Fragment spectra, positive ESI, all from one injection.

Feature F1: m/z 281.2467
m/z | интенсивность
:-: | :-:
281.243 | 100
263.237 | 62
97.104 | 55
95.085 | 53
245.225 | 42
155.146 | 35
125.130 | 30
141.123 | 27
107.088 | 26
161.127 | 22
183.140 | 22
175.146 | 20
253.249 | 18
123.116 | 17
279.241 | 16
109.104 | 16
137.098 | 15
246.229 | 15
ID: Mass differences fit H2O to 263.237, 2 H2O to 245.225. tR 335 s.

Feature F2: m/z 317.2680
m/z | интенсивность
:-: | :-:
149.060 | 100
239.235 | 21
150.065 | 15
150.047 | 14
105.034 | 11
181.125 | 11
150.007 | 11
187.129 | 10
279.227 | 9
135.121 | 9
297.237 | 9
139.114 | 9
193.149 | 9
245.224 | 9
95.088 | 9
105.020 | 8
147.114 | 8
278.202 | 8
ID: Composition C18H37O4+; not identified further. This scan alone may not settle the call. tR 337 s.

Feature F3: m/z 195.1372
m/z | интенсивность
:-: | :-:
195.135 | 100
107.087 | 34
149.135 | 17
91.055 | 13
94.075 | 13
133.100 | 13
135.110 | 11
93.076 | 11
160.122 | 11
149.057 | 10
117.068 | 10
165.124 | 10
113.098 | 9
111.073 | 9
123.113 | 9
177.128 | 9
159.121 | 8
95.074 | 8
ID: Mass differences fit H2O to 177.128. tR 321 s.

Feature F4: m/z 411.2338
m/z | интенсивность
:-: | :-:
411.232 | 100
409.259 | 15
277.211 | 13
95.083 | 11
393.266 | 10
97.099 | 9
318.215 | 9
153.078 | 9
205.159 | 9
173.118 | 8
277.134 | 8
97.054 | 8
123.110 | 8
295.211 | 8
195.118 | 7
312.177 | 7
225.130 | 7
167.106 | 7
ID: Composition C20H36NaO7+; not identified further. This ion alone may not settle the call. tR 333 s.

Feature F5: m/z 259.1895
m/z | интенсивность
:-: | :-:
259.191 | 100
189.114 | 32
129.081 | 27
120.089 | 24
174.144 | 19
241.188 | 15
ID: Ion formula probably C14H27O4+. This scan alone may not settle the call. tR 330 s.

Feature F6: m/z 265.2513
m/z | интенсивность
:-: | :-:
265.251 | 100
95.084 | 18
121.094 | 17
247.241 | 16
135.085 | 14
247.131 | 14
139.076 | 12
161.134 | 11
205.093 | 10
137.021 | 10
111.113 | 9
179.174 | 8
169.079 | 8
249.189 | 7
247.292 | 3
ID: Mass differences fit H2O to 247.241. Ion formula probably C18H33O+. tR 318 s.

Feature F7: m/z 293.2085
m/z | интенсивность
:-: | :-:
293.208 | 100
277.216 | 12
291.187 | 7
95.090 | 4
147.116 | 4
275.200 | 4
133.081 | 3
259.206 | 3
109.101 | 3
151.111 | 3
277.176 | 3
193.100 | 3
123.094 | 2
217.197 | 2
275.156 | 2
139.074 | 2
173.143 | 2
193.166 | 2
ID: Mass differences fit H2O to 275.200. Ion formula probably C18H29O3+. This scan alone may not settle the call. tR 329 s.

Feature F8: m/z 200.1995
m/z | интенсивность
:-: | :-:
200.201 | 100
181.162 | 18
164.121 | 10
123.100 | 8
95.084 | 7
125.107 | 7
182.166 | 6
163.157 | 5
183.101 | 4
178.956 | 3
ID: Ion formula probably C12H26NO+. This scan alone may not settle the call. tR 337 s.

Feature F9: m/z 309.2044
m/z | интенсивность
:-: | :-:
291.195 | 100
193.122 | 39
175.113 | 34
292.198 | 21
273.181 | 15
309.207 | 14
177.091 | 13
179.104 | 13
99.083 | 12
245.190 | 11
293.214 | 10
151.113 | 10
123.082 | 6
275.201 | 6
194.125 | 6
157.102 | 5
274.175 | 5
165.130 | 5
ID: Mass differences fit H2O to 291.195, CH2O2 + H2O to 245.190. Ion C18H29O4+, likely [M+H]+ of C18H28O4; structure open. This scan alone may not settle the call. (p = 0.75). tR 319 s.

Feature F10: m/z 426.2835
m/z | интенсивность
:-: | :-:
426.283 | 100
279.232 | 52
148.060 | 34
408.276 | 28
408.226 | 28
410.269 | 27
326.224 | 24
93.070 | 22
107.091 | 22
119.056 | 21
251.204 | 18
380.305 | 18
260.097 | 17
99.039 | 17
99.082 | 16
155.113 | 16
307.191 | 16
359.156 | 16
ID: Mass differences fit H2O to 408.276. Ion formula probably C23H40NO6+. This scan alone may not settle the call. tR 334 s.

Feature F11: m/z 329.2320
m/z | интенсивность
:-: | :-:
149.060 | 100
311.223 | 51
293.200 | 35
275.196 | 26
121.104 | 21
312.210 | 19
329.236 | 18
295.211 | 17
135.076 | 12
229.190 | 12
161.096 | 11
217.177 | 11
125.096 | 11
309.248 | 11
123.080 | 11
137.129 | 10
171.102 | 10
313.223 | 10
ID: Mass differences fit H2O to 311.223. Ion formula probably C18H33O5+. This scan alone may not settle the call. (p = 0.79). tR 326 s.

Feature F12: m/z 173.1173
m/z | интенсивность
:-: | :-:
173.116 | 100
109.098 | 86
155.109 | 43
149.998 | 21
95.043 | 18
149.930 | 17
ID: Ion formula probably C9H17O3+. tR 322 s.

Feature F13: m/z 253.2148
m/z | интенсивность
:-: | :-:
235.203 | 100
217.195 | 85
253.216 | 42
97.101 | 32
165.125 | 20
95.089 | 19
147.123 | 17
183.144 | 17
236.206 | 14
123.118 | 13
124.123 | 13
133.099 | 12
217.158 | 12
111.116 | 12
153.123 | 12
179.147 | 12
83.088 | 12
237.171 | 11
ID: Mass differences fit H2O to 235.203, 2 H2O to 217.195. Composition C16H29O2+; not identified further. This scan alone may not settle the call. (p = 0.98). tR 329 s.

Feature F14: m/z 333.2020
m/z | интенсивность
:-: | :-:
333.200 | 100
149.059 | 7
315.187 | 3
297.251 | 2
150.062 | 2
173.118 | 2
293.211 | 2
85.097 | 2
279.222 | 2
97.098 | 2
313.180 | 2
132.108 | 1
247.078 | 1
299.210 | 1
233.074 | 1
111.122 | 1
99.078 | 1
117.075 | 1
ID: Unassigned. tR 338 s.

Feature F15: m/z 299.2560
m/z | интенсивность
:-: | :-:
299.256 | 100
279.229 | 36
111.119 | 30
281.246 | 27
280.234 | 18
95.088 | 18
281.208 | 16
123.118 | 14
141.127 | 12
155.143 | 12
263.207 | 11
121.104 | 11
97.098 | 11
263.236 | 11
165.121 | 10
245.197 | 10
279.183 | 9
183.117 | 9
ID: Mass differences fit H2O to 281.246, 2 H2O to 263.236. Ion formula probably C18H35O3+. tR 334 s.

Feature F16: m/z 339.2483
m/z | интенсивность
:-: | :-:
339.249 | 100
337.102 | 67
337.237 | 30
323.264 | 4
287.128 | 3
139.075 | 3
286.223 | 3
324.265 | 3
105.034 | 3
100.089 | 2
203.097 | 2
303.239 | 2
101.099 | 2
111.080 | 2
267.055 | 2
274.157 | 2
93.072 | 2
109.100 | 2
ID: Composition C18H36NaO4+; not identified further. This ion alone may not settle the call. tR 335 s.

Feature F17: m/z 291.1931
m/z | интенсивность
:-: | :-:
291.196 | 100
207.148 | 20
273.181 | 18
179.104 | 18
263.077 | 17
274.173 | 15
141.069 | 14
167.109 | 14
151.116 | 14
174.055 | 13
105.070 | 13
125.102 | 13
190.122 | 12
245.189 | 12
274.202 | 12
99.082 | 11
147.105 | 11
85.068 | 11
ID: Mass differences fit CH2O2 to 245.189. Ion formula probably C18H27O3+. This scan alone may not settle the call. tR 321 s.

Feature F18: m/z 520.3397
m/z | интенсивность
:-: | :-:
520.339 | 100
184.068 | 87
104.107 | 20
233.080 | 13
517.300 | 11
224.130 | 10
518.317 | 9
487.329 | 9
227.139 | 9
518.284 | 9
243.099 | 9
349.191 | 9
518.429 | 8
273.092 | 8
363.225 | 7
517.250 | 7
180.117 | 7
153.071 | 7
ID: Ion formula probably C26H51NO7P+. tR 338 s.

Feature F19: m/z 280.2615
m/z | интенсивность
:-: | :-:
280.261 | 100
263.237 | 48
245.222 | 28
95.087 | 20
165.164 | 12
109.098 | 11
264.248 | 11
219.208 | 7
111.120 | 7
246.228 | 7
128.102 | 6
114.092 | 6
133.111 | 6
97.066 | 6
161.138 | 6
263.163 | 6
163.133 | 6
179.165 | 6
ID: Mass differences fit NH3 to 263.237. Tentatively the lipid FA 18:2 amide (C18H33NO, [M+H]+). (p = 0.66). tR 332 s.

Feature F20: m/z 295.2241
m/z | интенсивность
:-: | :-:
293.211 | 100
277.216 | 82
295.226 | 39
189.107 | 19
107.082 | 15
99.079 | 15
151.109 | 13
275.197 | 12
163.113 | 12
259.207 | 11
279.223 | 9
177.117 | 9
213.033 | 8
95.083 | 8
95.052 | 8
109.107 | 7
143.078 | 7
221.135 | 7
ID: Mass differences fit H2O to 277.216. Ion formula probably C18H31O3+. tR 327 s.

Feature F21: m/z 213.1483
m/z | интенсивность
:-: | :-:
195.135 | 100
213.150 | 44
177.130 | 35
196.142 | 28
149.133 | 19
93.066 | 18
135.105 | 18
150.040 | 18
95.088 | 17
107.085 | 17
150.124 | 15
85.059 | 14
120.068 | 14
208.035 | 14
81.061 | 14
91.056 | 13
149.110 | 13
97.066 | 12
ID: Mass differences fit CH2O2 + H2O to 149.133. Ion C12H21O3+, likely [M+H]+ of C12H20O3; structure open. tR 322 s.

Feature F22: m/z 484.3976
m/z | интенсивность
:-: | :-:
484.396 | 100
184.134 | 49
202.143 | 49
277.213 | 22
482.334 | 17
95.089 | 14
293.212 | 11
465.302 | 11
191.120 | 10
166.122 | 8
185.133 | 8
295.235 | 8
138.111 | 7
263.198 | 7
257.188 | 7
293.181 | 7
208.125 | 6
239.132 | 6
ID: Ion formula probably C28H54NO5+. tR 316 s.

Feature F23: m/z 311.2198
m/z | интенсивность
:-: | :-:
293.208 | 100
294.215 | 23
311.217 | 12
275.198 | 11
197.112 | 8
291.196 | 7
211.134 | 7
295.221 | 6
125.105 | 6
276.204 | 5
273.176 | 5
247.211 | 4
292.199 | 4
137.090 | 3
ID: Mass differences fit H2O to 293.208, 2 H2O to 275.198. Ion C18H31O4+, likely [M+H]+ of C18H30O4; structure open. tR 331 s.

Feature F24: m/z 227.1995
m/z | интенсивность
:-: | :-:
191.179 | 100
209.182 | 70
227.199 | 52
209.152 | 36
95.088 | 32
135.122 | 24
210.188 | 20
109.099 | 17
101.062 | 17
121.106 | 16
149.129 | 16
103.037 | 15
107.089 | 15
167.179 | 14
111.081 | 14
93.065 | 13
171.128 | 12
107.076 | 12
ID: Mass differences fit 2 H2O to 191.179, C2H4O2 to 167.179. Composition C14H27O2+; not identified further. Much of the strong signal is not assigned to this ion. tR 320 s.

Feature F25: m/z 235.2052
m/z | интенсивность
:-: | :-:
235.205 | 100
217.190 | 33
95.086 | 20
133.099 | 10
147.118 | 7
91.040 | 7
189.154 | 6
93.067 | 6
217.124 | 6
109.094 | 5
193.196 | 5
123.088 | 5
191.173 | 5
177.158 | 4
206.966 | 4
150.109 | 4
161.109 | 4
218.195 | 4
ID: Mass differences fit C2H2O to 193.196. Ion formula probably C16H27O+. tR 334 s.

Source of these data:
Source: Homo sapiens
MS platform: maXis
Method: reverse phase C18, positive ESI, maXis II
Treatment: decomposition of donor body outdoors
Material: skin swab
Extract: 80% methanol
Clinical group: deceased
Project: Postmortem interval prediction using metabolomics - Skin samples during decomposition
